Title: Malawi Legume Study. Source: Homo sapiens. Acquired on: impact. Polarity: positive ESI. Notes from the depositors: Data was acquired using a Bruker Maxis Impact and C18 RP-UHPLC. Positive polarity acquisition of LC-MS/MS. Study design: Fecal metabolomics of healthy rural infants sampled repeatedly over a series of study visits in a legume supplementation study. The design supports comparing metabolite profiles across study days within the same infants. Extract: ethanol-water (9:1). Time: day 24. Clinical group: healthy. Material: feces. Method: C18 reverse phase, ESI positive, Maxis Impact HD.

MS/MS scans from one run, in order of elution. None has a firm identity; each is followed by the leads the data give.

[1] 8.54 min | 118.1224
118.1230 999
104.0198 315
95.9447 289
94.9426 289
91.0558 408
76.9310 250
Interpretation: Ion formula probably C6H16NO+.

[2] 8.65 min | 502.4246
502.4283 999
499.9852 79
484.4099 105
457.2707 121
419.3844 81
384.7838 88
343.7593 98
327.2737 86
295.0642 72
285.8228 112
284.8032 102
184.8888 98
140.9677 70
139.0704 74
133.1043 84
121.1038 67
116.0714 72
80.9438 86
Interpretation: Ion formula probably C32H56NO3+. This scan alone may not settle the call.

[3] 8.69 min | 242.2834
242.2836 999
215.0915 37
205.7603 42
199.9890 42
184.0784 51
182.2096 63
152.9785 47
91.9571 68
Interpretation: Ion formula probably C16H36N+.

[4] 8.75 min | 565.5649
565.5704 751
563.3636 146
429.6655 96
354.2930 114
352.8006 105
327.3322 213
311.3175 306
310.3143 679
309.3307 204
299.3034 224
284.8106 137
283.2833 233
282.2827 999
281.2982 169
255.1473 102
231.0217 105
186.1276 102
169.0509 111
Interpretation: Ion formula probably C36H73N2O2+. Some main peaks are unassigned, so the spectrum may be mixed.

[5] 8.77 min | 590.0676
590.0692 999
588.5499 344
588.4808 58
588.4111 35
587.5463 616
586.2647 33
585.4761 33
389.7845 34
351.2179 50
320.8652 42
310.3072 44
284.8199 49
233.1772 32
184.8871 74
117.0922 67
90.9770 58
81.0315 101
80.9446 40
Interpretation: Likely inorganic or metal-containing ion. This scan alone may not settle the call. Confidence 0.78.

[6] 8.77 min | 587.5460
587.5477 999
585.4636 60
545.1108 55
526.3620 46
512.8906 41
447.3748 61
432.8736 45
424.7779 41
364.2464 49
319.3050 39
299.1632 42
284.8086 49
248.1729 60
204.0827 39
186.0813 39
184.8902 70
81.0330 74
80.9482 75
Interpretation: Ion formula probably C36H72N2NaO2+. Another ion of the same compound would help confirm this.

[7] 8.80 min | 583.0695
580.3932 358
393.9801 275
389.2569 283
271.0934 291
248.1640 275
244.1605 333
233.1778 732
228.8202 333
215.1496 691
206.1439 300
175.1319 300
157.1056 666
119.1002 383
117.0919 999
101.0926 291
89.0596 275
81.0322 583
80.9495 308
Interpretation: Likely inorganic or metal-containing ion. This scan alone may not settle the call. Confidence 0.58.

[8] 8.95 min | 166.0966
166.0981 999 precursor
148.0869 170 C8H10N3+ loss of H2O
137.0783 55
125.0703 148 C6H9N2O+ loss of C2H3N
124.0871 643 C6H10N3+ loss of C2H2O
120.0800 44
107.0447 37
98.0950 43
85.0488 29
84.0465 48
83.0646 44
Interpretation: Likely formula C8H11N3O ([M+H]+, ion C8H12N3O+). Confidence 0.84.
Candidates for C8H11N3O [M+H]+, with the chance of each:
  N-(2,4-diaminophenyl)acetamide, CC(=O)Nc1ccc(N)cc1N (0.06)
  CC(=O)Nc1cc(C)cc(N)n1 (in silico) (0.04)
  CC(=O)Nc1ccc(C)c(N)n1 (in silico) (0.03)
  CC(=O)Nc1nc(N)ccc1C (in silico) (0.03)
  none of these (0.84)

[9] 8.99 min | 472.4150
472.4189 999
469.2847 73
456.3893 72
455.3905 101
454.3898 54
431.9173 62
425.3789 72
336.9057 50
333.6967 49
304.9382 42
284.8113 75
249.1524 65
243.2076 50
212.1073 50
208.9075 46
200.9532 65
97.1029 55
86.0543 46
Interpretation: Ion formula probably C31H54NO2+.

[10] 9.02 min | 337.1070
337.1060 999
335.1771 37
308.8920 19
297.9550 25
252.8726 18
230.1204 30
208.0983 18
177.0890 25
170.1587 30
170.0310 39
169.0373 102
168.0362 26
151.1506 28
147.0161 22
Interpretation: Ion formula probably C18H18NaO5+. This scan alone may not settle the call.

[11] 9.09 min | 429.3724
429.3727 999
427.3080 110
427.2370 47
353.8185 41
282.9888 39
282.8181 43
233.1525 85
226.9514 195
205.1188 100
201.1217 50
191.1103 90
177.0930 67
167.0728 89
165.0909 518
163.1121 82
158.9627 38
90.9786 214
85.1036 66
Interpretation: Ion formula probably C29H49O2+.

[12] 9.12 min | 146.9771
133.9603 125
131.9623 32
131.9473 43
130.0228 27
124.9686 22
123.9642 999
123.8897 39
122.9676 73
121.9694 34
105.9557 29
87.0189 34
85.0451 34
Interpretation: Likely inorganic or metal-containing ion. Confidence 0.80.

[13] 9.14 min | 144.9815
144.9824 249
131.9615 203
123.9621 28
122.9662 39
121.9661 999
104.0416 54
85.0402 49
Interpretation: Likely inorganic or metal-containing ion. Confidence 0.80.

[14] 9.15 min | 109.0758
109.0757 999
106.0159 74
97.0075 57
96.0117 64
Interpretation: Likely formula C6H8N2 ([M+H]+, ion C6H9N2+).

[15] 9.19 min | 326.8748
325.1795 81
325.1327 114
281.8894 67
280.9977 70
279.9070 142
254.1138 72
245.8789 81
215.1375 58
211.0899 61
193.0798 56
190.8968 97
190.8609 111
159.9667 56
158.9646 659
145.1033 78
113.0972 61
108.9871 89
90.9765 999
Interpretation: Reads as salt cluster ion (C2H6O6Cl2Na4K+). This scan alone may not settle the call. Confidence 0.92.

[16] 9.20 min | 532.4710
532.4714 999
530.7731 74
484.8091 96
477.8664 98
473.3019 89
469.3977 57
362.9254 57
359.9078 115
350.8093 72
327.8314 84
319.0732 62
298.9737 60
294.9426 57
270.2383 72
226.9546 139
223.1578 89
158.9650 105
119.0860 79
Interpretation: The ion is C32H63NNaO3+. Another ion of the same compound would help confirm this.

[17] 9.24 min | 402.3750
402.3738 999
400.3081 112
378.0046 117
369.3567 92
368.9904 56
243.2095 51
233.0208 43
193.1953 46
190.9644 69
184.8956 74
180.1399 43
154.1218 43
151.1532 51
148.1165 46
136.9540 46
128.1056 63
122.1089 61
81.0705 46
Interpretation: Ion formula probably C27H48NO+. This scan alone may not settle the call.

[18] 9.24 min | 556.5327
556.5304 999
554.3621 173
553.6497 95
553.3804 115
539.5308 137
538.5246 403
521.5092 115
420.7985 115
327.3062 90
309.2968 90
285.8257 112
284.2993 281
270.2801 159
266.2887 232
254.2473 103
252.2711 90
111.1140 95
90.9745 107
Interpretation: Ion formula probably C34H70NO4+.

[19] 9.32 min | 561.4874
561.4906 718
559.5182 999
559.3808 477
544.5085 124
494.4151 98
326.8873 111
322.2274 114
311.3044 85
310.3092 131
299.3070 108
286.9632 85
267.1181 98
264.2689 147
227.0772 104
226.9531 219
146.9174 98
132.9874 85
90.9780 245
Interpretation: The ion is C34H66NaO4+. Another ion of the same compound would help confirm this. Some main peaks are unassigned, so the spectrum may be mixed.

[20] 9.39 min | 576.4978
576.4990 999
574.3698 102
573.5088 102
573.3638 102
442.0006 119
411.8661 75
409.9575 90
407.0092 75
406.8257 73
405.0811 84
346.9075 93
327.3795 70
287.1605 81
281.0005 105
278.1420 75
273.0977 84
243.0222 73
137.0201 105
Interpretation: The ion is C34H67NNaO4+. Another ion of the same compound would help confirm this.

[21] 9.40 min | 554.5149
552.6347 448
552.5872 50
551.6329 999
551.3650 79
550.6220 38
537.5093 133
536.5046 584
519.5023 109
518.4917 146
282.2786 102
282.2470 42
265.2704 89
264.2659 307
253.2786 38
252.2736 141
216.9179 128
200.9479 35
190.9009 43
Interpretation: The ion is C34H68NO4+. Some main peaks are unassigned, so the spectrum may be mixed.

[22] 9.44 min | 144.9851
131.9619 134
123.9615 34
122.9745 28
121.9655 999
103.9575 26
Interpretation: Ion formula probably C5H2N2NaS+. Some main peaks are unassigned, so the spectrum may be mixed.

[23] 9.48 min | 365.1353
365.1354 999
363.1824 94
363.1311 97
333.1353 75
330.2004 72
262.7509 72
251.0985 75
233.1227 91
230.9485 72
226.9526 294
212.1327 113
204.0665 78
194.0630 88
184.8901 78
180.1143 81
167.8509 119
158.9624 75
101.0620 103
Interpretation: Ion formula probably C20H22NaO5+. This scan alone may not settle the call.

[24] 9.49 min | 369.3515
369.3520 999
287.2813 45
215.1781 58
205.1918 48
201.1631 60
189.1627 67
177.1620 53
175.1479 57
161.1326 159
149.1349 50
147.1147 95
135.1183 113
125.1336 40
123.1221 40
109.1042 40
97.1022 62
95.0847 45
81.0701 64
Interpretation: The ion is C27H45+.

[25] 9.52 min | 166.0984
166.0988 999 precursor
149.0831 27
148.0893 106
139.0853 23
137.0700 30
126.0877 38
125.0814 96
124.0875 858 C6H10N3+ loss of C2H2O
123.8879 46
123.1160 28
123.0891 59
109.0343 30
107.0580 112
85.0463 27
84.0457 49 C4H6NO+ loss of C4H6N2
83.0607 42 C4H7N2+ loss of C4H5NO
Interpretation: Likely formula C8H11N3O ([M+H]+, ion C8H12N3O+). This scan alone may not settle the call. Confidence 0.77.
Candidates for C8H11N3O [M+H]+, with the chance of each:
  N-(2,5-dimethylpyrimidin-4-yl)acetamide, CC(=O)Nc1nc(C)ncc1C (in silico) (0.07)
  CC(=O)Nc1cnc(C)nc1C (in silico) (0.03)
  CC(=O)Nc1nc(C)cnc1C (in silico) (0.03)
  none of these (0.87)
